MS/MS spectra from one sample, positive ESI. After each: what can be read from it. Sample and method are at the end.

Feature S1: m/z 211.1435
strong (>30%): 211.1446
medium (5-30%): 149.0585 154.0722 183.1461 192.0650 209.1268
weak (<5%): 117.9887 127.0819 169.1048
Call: Tentative composition C11H19N2O2+. Retention 399 s.

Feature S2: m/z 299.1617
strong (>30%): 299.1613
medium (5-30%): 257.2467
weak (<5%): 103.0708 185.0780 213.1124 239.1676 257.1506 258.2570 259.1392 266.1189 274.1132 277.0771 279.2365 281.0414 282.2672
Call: Tentative composition C17H24NaO3+. Another ion of the same compound would help confirm this. Retention 359 s.

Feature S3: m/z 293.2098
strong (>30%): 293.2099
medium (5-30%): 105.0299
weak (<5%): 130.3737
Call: Tentative composition C18H29O3+. This scan alone may not settle the call. Retention 355 s.

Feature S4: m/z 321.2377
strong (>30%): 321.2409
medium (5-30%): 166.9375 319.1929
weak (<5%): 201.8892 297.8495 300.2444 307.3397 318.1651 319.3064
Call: Tentative composition C18H34NaO3+. Another ion of the same compound would help confirm this. Retention 400 s.

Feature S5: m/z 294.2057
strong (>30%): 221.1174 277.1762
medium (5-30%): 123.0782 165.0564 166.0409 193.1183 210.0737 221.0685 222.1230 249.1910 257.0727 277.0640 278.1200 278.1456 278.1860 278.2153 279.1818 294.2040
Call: Tentative composition C17H28NO3+. Retention 344 s.
Assigned peaks: 221.1174 C13H17O3+ loss of C4H11N; 277.1762 C17H25O3+ loss of NH3; 294.2040 precursor

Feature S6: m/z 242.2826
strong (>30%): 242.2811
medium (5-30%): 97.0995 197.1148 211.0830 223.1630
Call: Tentative composition C16H36N+. Retention 363 s.

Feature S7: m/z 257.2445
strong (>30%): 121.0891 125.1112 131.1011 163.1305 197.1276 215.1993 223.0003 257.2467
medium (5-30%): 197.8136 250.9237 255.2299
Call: Tentative composition C16H33O2+. This scan alone may not settle the call. Much of the strong signal is not assigned to this ion. Retention 356 s.

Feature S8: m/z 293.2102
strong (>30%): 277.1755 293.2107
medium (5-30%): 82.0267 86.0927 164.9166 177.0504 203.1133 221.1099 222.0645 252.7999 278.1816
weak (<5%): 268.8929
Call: Tentative composition C18H29O3+. This scan alone may not settle the call. Retention 359 s.

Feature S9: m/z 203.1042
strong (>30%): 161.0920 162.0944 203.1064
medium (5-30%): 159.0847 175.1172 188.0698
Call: Tentative composition C13H15O2+. This scan alone may not settle the call. Much of the strong signal is not assigned to this ion. Retention 366 s.

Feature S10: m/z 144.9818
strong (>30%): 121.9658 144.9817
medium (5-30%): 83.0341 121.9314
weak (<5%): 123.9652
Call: Tentative composition C5H2N2NaS+. This scan alone may not settle the call. Much of the strong signal is not assigned to this ion. Retention 399 s.

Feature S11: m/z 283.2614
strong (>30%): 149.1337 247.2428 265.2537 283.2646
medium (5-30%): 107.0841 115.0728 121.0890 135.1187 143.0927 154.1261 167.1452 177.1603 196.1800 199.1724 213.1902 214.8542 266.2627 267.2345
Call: The ion is C18H35O2+. Retention 383 s.

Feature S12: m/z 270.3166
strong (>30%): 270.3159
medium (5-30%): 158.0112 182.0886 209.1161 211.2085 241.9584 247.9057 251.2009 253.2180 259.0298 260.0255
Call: Tentative composition C18H40N+. This scan alone may not settle the call. Much of the strong signal is not assigned to this ion. Retention 407 s.

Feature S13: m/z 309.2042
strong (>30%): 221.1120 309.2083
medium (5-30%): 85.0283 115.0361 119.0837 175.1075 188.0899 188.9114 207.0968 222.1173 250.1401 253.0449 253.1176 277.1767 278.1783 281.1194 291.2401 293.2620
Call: Tentative composition C18H29O4+. This scan alone may not settle the call. Much of the strong signal is not assigned to this ion. Retention 355 s.

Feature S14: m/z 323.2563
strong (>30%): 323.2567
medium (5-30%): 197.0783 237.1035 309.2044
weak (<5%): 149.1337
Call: Tentative composition C20H35O3+. This scan alone may not settle the call. Retention 382 s.

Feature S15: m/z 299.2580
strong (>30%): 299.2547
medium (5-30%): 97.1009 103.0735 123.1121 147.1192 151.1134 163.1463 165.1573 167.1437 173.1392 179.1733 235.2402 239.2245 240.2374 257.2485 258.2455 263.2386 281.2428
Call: Tentative composition C18H35O3+. Retention 394 s.

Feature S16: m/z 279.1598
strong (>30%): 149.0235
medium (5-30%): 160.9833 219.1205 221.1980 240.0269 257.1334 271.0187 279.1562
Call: Tentative composition C16H23O4+. Class: Benzene and substituted derivatives. Retention 377 s.
Ranked candidates for C16H22O4 [M+H]+: Octyl hydrogen phthalate, CCCCCCCCOC(=O)c1ccccc1C(=O)O, p=0.18; not listed, p=0.82
Assigned peaks: 149.0235 C8H5O3+; 279.1562 precursor

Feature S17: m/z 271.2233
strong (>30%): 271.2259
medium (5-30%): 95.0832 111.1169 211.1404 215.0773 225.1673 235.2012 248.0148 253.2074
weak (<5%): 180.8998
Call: Tentative composition C16H31O3+. This scan alone may not settle the call. Retention 351 s.

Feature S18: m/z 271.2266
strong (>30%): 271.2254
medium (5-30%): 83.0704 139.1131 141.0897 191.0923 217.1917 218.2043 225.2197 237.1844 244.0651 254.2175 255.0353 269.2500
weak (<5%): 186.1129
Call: Tentative composition C16H31O3+. This scan alone may not settle the call. Retention 356 s.

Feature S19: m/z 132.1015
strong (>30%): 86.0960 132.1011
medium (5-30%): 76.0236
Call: Likely formula C6H13NO2 ([M+H]+, ion C6H14NO2+). Class: Carboxylic acids and derivatives. This scan alone may not settle the call. Retention 354 s.
Ranked candidates for C6H13NO2 [M+H]+: 2-(propylamino)propanoic acid, CCCNC(C)C(=O)O, p=0.09; Leucine, CC(C)CC(N)C(=O)O, p=0.08; not listed, p=0.83
Assigned peaks: 86.0960 C5H12N+ loss of CH2O2; 132.1011 precursor

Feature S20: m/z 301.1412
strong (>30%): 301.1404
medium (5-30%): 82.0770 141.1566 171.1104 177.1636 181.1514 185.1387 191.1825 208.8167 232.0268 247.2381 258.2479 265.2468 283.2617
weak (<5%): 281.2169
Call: Tentative composition C16H22NaO4+. This scan alone may not settle the call. Retention 380 s.

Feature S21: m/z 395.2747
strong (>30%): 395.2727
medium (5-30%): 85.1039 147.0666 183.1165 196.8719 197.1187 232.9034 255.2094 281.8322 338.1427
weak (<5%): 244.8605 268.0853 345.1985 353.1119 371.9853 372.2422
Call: Tentative composition C21H40NaO5+. Another ion of the same compound would help confirm this. Retention 372 s.

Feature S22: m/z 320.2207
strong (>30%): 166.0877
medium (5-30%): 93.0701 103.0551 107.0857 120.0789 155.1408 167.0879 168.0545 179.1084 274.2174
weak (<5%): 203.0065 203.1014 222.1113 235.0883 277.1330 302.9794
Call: [M+H]+ of C19H29NO3, probably Phe-C10:0, CCCCCCCCCC(=O)NC(Cc1ccccc1)C(=O)O. Class: Carboxylic acids and derivatives. Retention 344 s.
Ranked candidates for C19H29NO3 [M+H]+: Phe-C10:0, CCCCCCCCCC(=O)NC(Cc1ccccc1)C(=O)O, p=0.74; not listed, p=0.26
Assigned peaks: 93.0701 C7H9+; 103.0551 C8H7+; 107.0857 C8H11+; 120.0789 C8H10N+ phenylalanine immonium; 166.0877 C9H12NO2+ (*NC(Cc1ccccc1)C(=O)O); 179.1084 C11H15O2+; 274.2174 C18H28NO+ loss of CH2O2

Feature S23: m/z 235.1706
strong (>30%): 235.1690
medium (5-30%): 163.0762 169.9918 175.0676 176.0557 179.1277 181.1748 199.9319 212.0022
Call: Tentative composition C15H23O2+. This scan alone may not settle the call. Retention 356 s.

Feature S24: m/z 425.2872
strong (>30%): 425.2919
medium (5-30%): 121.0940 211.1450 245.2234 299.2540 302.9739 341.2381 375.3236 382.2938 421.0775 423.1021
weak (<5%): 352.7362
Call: Tentative composition C22H42NaO6+. Another ion of the same compound would help confirm this. Retention 406 s.

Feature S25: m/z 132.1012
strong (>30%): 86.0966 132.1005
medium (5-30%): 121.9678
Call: Likely formula C6H13NO2 ([M+H]+, ion C6H14NO2+). Class: Carboxylic acids and derivatives. This scan alone may not settle the call. Retention 385 s.
Ranked candidates for C6H13NO2 [M+H]+: Isoleucine, CCC(C)C(N)C(=O)O, p=0.27; Leucine, CC(C)CC(N)C(=O)O, p=0.04; not listed, p=0.69
Assigned peaks: 86.0966 C5H12N+ loss of CH2O2; 132.1005 precursor

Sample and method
Organism or sample type: Staphylococcus epidermidis
MS platform: maXis
Study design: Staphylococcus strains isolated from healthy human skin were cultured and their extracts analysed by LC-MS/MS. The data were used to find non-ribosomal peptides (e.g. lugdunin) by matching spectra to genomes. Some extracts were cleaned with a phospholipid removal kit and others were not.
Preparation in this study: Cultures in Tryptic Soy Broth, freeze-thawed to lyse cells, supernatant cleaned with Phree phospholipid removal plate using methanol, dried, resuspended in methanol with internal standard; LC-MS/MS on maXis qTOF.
Material: bacterial culture supernatant extract
Extract: methanol
Setting: healthy human skin isolate
Medium: Tryptic Soy Broth
Dataset: Staphylococcus healthy skin isolates
